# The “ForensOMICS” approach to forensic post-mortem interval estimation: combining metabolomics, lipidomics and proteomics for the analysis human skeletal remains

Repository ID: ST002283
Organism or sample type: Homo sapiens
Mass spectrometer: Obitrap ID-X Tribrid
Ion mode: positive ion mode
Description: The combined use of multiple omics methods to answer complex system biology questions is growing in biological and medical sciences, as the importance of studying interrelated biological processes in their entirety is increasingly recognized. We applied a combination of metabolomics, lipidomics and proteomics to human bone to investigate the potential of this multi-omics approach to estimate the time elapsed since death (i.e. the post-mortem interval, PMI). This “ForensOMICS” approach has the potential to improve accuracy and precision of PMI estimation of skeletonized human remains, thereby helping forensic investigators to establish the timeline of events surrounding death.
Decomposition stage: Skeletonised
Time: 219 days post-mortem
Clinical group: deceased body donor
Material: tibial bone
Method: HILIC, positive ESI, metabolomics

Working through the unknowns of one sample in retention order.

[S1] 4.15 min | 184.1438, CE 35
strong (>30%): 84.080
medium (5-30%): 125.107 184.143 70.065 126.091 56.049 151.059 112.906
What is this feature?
Best ion formula, uncertain: C9H18N3O+.
Peak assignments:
56.049 C3H6N+
70.065 C4H8N+
84.080 C5H10N+
125.107 C7H13N2+ loss of C2H5NO
126.091 C7H12NO+ loss of C2H6N2
184.143 C9H18N3O+ precursor

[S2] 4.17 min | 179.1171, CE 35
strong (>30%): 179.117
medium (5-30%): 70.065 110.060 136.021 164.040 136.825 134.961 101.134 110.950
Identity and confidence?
Best ion formula, uncertain: C10H15N2O+.

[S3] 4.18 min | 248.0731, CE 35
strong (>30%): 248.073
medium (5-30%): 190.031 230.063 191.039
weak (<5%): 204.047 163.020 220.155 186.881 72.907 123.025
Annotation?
Best ion formula, uncertain: C13H14NO2S+.
Peak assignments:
123.025 C7H7S+
163.020 C9H7OS+ loss of C4H7NO
190.031 C10H8NOS+ loss of C3H6O
191.039 C10H9NOS+•
204.047 C11H10NOS+ loss of C2H4O
230.063 C13H12NOS+ loss of H2O
248.073 C13H14NO2S+ precursor

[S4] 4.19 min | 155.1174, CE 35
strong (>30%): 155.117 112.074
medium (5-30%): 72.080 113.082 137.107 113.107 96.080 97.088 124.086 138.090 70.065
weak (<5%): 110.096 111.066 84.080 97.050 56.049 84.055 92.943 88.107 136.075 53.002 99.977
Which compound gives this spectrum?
Likely formula C8H14N2O ([M+H]+, ion C8H15N2O+). The spectrum may be mixed.
Peak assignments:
53.002 C3HO+
56.049 C3H6N+ loss of C5H9NO
70.065 C4H8N+ loss of C4H7NO
72.080 C4H10N+ loss of C4H5NO
84.080 C5H10N+ loss of C3H5NO
96.080 C6H10N+ loss of C2H5NO
110.096 C7H12N+ loss of CH3NO
113.107 C6H13N2+ loss of C2H2O
137.107 C8H13N2+ loss of H2O
138.090 C8H12NO+ loss of NH3
155.117 C8H15N2O+ precursor

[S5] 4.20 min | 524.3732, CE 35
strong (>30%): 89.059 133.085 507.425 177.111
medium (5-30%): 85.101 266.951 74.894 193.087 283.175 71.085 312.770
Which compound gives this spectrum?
Unknown. The spectrum may be mixed.

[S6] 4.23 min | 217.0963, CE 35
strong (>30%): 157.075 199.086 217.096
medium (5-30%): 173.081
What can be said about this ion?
Likely formula C12H12N2O2 ([M+H]+, ion C12H13N2O2+).
Peak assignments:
157.075 C10H9N2+ loss of C2H4O2
199.086 C12H11N2O+ loss of H2O
217.096 C12H13N2O2+ precursor
Structure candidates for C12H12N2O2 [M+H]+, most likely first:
3-(1-phenylpyrazol-4-yl)propanoic acid, O=C(O)CCc1cnn(-c2ccccc2)c1: 0.17
something else: 0.83

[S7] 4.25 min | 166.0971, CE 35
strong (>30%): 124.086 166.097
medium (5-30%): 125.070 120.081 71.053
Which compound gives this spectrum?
Likely formula C8H11N3O ([M+H]+, ion C8H12N3O+).
Peak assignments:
124.086 C6H10N3+ loss of C2H2O
125.070 C6H9N2O+ loss of C2H3N
166.097 C8H12N3O+ precursor

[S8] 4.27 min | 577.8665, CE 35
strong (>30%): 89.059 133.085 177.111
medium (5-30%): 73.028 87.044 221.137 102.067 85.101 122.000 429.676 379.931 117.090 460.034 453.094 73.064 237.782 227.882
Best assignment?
Not annotated. The spectrum may be mixed.

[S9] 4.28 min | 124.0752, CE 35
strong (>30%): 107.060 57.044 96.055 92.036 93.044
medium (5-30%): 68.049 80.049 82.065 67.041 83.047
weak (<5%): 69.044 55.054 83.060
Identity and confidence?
Likely formula C7H9NO ([M+H]+, ion C7H10NO+). Some main peaks are unassigned, so the spectrum may be mixed. The spectrum may be mixed.

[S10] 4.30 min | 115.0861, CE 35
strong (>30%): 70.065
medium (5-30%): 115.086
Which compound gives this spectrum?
Likely formula C5H10N2O ([M+H]+, ion C5H11N2O+). A better scan would help confirm this.
Peak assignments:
70.065 C4H8N+ loss of CH3NO
115.086 C5H11N2O+ precursor
Structure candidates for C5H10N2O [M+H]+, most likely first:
prolinamide, NC(=O)C1CCCN1: 0.10
1,3-diazepan-2-one, O=C1NCCCCN1: 0.05
3-aminopiperidin-2-one, NC1CCCNC1=O: 0.05
something else: 0.80

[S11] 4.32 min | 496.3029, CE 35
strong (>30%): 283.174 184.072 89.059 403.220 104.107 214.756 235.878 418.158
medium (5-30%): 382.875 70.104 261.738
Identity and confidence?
Best ion formula, uncertain: C23H47NO8P+. A better scan would help confirm this.

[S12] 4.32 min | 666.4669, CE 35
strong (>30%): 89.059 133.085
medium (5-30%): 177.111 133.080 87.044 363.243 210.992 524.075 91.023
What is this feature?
Unknown. The spectrum may be mixed.

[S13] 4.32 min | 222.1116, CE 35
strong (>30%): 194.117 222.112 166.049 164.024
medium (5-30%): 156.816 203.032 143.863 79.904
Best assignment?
Mass differences fit CO to 194.117, C4H8 to 166.049.

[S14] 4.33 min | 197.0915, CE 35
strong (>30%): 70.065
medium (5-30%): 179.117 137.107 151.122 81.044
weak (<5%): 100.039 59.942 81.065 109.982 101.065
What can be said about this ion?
Best ion formula, uncertain: C9H13N2O3+.
Peak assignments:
70.065 C4H8N+
81.044 C4H5N2+
100.039 C4H6NO2+ loss of C5H7NO

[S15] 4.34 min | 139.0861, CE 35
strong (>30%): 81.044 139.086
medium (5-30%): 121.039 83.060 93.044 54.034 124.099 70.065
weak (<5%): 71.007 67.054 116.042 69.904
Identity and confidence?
Likely formula C7H10N2O ([M+H]+, ion C7H11N2O+).
Peak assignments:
54.034 C3H4N+ loss of C4H7NO
67.054 C5H7+ loss of C2H4N2O
70.065 C4H8N+ loss of C3H3NO
81.044 C4H5N2+ loss of C3H6O
83.060 C4H7N2+ loss of C3H4O
93.044 C5H5N2+ loss of C2H6O
139.086 C7H11N2O+ precursor
Structure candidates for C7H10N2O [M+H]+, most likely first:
4-(1H-imidazol-5-yl)butan-2-one, CC(=O)CCc1cnc[nH]1: 0.34
something else: 0.66

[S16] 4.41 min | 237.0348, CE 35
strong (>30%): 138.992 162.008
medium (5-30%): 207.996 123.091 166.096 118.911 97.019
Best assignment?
No confident match or formula.

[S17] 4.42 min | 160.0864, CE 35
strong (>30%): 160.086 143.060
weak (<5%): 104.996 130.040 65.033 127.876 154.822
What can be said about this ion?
Likely formula C9H9N3 ([M+H]+, ion C9H10N3+).
Peak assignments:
130.040 C7H4N3+ loss of C2H6
143.060 C9H7N2+ loss of NH3
160.086 C9H10N3+ precursor
Structure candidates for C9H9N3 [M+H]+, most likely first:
4-methyl-2-quinazolinamine, Cc1nc(N)nc2ccccc12: 0.13
something else: 0.87

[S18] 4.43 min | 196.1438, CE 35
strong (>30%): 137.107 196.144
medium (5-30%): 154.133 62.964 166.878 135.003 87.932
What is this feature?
Best ion formula, uncertain: C10H18N3O+.
Peak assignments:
137.107 C8H13N2+ loss of C2H5NO
154.133 C8H16N3+ loss of C2H2O
196.144 C10H18N3O+ precursor

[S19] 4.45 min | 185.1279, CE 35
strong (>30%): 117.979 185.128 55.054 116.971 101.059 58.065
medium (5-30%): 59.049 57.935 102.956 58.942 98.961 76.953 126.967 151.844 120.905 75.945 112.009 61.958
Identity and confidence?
The ion is C9H17N2O2+. This ion alone may not settle the call. Some main peaks are unassigned, so the spectrum may be mixed.
